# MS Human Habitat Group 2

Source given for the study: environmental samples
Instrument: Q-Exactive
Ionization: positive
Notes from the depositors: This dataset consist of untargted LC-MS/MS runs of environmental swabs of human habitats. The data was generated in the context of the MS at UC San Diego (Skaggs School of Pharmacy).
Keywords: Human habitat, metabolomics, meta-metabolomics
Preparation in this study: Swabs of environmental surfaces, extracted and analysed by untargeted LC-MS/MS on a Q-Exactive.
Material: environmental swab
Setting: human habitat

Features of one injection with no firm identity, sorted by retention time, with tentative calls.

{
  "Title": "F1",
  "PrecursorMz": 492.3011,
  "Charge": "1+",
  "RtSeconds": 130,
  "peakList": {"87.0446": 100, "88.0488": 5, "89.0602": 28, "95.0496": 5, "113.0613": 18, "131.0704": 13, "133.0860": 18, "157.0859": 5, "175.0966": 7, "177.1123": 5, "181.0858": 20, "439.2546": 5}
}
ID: Peaks explained: 181.0858 C10H13O3+, 131.0704 C6H11O3+, 89.0602 C4H9O2+, 87.0446 C4H7O2+. [M+NH4]+ of C20H42O12; a weak lead is OCCOCCOCCOCCOCCOOCCOCCOCCOCCOCCO or something close to it. (p = 0.52).
Candidates for C20H42O12 [M+NH4]+, with the chance of each: OCCOCCOCCOCCOCCOOCCOCCOCCOCCOCCO (0.20); other (0.80)

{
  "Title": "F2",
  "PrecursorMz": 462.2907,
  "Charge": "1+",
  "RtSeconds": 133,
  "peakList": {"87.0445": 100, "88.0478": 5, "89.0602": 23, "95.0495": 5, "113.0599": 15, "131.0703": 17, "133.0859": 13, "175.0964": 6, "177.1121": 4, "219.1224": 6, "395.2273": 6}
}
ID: Fragments: 89.0602 C4H9O2+, 87.0445 C4H7O2+. Likely formula C19H40O11 ([M+NH4]+, ion C19H44NO11+). Likely class: Organooxygen compounds. (p = 0.75).
Candidates for C19H40O11 [M+NH4]+, with the chance of each: COC(O)COCCOCCOCCOCCOCCOCCOCCOCCO (0.18); OCCOCCOCCOCCOCCOCCOCCOCCOCCOCO (0.05); other (0.77)

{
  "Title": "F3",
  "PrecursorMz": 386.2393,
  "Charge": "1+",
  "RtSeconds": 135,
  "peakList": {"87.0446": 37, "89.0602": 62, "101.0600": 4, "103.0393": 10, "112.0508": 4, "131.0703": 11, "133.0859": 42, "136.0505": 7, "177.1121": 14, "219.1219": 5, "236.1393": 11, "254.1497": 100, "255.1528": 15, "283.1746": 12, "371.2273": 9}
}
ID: By mass alone: 103.0393 C4H7O3+, 89.0602 C4H9O2+, 87.0446 C4H7O2+.

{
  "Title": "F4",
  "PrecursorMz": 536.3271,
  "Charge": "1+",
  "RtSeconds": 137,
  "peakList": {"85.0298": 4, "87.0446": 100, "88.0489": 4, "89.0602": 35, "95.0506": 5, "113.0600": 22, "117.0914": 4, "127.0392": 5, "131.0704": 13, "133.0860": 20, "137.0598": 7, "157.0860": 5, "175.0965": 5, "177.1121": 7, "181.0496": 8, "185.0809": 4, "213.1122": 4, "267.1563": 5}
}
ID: Peaks explained: 131.0704 C6H11O3+, 113.0600 C6H9O2+, 89.0602 C4H9O2+, 87.0446 C4H7O2+. Likely formula C22H46O13 ([M+NH4]+, ion C22H50NO13+). (p = 0.81)

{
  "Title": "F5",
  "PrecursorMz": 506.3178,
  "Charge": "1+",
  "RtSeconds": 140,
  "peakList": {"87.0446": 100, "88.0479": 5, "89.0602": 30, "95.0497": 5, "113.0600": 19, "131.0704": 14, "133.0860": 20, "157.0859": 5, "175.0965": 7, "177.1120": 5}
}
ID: Main product ions: 113.0600 C6H9O2+, 89.0602 C4H9O2+, 87.0446 C4H7O2+. Best ion formula, uncertain: C21H48NO12+. (p = 0.69).
Candidates for C21H44O12 [M+NH4]+, with the chance of each: OCCOCCOCC(COCCOCCO)(COCCOCCO)COCCOCCO (0.10); COC(O)COCCOCCOCCOCCOCCOCCOCCOCCOCCO (0.05); other (0.85)

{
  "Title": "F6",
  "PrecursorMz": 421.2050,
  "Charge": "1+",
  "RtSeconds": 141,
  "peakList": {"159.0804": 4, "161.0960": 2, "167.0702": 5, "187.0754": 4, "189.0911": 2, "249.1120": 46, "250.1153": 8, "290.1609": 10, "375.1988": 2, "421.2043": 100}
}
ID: Best ion formula, uncertain: C17H34NaO10+. Another ion of the same compound would help confirm this. (p = 0.67)

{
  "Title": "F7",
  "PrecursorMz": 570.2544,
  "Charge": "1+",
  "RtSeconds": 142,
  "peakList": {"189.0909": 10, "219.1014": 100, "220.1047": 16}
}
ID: Fragments: 219.1014 C13H15O3+, 189.0909 C12H13O2+. [M+NH4]+ of C27H36O12; a weak lead is 5'-Methoxyisolariciresinol 3alpha-O-beta-glucopyranoside, COc1cc2c(cc1O)C(c1cc(OC)c(O)c(OC)c1)C(COC1OC(CO)C(O)C(O)C1O)C(CO)C2 or something close to it. Likely class: Lignan glycosides. (p = 0.53).
Candidates for C27H36O12 [M+NH4]+, with the chance of each: 5'-Methoxyisolariciresinol 3alpha-O-beta-glucopyranoside, COc1cc2c(cc1O)C(c1cc(OC)c(O)c(OC)c1)C(COC1OC(CO)C(O)C(O)C1O)C(CO)C2 (0.18); Lyoniside, COc1cc(C2c3c(cc(OC)c(O)c3OC)CC(CO)C2COC2OCC(O)C(O)C2O)cc(OC)c1O (0.13); other (0.69)

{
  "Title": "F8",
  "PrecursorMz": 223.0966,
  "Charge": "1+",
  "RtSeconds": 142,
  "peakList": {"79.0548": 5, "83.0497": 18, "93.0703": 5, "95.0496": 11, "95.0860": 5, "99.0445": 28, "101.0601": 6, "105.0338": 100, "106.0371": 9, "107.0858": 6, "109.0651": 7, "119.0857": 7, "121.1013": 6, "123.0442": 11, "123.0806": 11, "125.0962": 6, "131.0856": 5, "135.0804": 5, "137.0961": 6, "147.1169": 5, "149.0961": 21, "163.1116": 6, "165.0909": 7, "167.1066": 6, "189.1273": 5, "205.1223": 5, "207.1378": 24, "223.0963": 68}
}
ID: Ion formula C12H15O4+; adduct and structure open. A better scan would help confirm this. (p = 0.98)

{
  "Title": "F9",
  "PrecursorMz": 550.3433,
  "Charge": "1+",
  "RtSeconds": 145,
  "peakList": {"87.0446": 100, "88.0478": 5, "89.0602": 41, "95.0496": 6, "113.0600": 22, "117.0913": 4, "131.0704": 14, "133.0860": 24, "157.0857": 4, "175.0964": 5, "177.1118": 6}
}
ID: Fragments: 131.0704 C6H11O3+, 113.0600 C6H9O2+, 89.0602 C4H9O2+, 87.0446 C4H7O2+. Likely formula C23H48O13 ([M+NH4]+, ion C23H52NO13+). (p = 0.74).
Candidates for C23H48O13 [M+NH4]+, with the chance of each: COC(O)COCCOCCOCCOCCOCCOCCOCCOCCOCCOCCO (0.18); OCCOCCOCCOCC(COCCOCCO)(COCCOCCO)COCCOCCO (0.04); other (0.78)

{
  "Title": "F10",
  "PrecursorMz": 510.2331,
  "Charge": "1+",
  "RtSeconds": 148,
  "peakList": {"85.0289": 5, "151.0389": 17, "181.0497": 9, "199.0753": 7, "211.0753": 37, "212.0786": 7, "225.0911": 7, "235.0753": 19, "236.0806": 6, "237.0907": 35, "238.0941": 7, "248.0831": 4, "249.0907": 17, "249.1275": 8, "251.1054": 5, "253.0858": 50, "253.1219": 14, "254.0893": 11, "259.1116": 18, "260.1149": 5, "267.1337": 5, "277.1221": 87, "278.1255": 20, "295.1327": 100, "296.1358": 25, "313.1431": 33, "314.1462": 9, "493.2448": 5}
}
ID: Fragment formulas: 277.1221 C19H17O2+, 253.0858 C16H13O3+. Likely formula C25H32O10 ([M+NH4]+, ion C25H36NO10+). (p = 1.00)

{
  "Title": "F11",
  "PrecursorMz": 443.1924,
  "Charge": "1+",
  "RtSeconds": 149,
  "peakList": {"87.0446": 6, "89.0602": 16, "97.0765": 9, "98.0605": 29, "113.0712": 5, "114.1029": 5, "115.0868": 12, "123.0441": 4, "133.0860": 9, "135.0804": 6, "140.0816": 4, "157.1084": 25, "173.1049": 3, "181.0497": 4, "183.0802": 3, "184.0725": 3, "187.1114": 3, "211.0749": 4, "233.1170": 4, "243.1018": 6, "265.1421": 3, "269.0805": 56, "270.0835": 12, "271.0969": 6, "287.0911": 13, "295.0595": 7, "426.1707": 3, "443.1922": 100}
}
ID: Formula candidates: C22H27N4O6+ (score 0.72, explains 100%). The first would be C22H26N4O6 as [M+H]+. Under C22H27N4O6+: assigned ions: 287.0911 C16H15O5+, 269.0805 C16H13O4+, 157.1084 C6H13N4O+, 115.0868 C5H11N2O+, 98.0605 C5H8NO+, 97.0765 C5H9N2+.

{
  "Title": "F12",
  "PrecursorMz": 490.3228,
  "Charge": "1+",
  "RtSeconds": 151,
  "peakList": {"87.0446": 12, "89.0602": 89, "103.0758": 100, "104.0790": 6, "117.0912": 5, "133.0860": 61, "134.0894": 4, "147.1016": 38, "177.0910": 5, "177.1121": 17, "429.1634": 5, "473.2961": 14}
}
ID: Likely COCCOCCOCCOCCOCCOCCOCCOCCOCCOCCO (C21H44O11, [M+NH4]+). (p = 0.75).
Candidates for C21H44O11 [M+NH4]+, with the chance of each: COCCOCCOCCOCCOCCOCCOCCOCCOCCOCCO (0.75); other (0.25)

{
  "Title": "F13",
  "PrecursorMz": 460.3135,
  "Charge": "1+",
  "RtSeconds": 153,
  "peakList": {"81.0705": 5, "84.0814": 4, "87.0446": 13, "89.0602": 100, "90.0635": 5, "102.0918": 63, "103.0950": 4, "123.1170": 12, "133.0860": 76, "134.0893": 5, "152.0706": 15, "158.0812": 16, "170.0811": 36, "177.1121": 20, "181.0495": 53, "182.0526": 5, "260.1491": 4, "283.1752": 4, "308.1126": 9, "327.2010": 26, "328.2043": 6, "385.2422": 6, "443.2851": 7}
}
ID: By mass alone: 123.1170 C9H15+, 102.0918 C5H12NO+, 89.0602 C4H9O2+, 87.0446 C4H7O2+, 81.0705 C6H9+.

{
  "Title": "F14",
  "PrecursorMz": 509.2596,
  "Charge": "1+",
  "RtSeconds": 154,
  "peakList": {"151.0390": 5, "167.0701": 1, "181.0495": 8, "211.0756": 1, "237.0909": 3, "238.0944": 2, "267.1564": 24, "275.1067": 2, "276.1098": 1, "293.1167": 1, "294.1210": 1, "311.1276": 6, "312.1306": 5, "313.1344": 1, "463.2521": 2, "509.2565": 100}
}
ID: Likely formula C21H42O12 ([M+Na]+, ion C21H42NaO12+). Another ion of the same compound would help confirm this. (p = 0.81)

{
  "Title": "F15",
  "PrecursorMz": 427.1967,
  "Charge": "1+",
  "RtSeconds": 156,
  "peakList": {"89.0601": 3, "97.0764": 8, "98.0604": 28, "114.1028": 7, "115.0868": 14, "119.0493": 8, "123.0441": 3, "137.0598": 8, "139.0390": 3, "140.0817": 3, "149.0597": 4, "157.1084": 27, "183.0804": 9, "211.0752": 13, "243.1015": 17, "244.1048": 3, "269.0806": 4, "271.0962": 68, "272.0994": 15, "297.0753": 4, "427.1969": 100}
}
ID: Formula candidates: C22H27N4O5+ (score 0.57, explains 94%). The first would be C22H26N4O5 as [M+H]+. By mass alone: 157.1084 C6H13N4O+, 115.0868 C5H11N2O+, 98.0604 C5H8NO+, 97.0764 C5H9N2+.

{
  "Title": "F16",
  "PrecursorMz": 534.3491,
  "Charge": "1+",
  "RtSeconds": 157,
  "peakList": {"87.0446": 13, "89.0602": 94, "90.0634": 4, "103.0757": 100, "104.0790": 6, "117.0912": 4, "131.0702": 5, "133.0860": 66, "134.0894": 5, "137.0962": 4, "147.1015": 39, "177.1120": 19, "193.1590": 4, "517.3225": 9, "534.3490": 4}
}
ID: Likely COCCOCCOCCOCCOCCOCCOCCOCCOCCOCCOCCO (C23H48O12, [M+NH4]+). (p = 0.76).
Candidates for C23H48O12 [M+NH4]+, with the chance of each: COCCOCCOCCOCCOCCOCCOCCOCCOCCOCCOCCO (0.76); other (0.24)

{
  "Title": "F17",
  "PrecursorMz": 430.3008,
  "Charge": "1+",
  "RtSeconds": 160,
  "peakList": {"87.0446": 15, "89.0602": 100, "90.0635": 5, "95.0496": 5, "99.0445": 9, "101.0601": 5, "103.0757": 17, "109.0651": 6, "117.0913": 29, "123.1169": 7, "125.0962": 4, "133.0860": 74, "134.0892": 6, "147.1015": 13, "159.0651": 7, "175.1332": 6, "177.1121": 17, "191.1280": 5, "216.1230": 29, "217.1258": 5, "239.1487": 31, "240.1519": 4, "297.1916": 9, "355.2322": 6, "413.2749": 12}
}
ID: Best ion formula, uncertain: C19H44NO9+. (p = 0.81)

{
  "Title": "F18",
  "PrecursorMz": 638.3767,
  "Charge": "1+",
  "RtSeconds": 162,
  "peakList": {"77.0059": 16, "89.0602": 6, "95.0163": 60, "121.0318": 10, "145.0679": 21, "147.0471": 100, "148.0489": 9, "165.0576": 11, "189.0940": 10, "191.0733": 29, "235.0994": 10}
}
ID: Best ion formula, uncertain: C27H58NO15+. The selected precursor is its M+2 isotope peak.

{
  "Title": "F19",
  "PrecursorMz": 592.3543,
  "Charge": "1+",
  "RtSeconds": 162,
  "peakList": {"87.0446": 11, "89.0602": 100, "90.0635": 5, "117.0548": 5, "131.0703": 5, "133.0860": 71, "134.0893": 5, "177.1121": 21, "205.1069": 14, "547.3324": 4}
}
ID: Main product ions: 205.1069 C9H17O5+, 177.1121 C8H17O4+, 89.0602 C4H9O2+, 87.0446 C4H7O2+. Likely formula C25H50O14 ([M+NH4]+, ion C25H54NO14+). (p = 0.85).
Candidates for C25H50O14 [M+NH4]+, with the chance of each: O=C(O)CCOCCOCCOCCOCCOCCOCCOCCOCCOCCOCCOCCO (0.13); O=COCCOCCOCCOCCOCCOCCOCCOCCOCCOCCOCCOCCO (in silico) (0.12); COC(=O)COCCOCCOCCOCCOCCOCCOCCOCCOCCOCCOCCO (0.09); other (0.66)
